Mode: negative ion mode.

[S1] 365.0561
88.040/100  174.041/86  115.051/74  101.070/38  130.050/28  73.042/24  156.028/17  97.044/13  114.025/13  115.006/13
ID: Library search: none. Formula: undetermined. Fragments with one fitting formula: 88.040 C3H6NO2-. It comes off at 6.7 min.

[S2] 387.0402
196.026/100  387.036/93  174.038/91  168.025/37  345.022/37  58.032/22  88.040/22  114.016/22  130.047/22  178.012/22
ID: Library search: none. Formula: undetermined. Fragments with one fitting formula: 88.040 C3H6NO2-. It comes off at 6.7 min.

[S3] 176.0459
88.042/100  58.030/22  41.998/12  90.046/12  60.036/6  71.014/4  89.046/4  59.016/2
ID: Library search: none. Formula: undetermined. Losses from the precursor: C3H2O3 to 90.046. Fragments with one fitting formula: 58.030 C2H4NO-. It comes off at 6.7 min.

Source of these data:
Organism or sample type: Homo sapiens
Instrument: ABI Sciex 6600 TripleTOF
Sample metadata: material: Cultured cells; strain: PLC/PRF/5 (PLC) hepatocellular carcinoma cell line; genotype: circLARP2 knockout; chromatography: HILIC; ACQUITY UPLC BEH Amide (100 x 2.1mm,1.7um)
Data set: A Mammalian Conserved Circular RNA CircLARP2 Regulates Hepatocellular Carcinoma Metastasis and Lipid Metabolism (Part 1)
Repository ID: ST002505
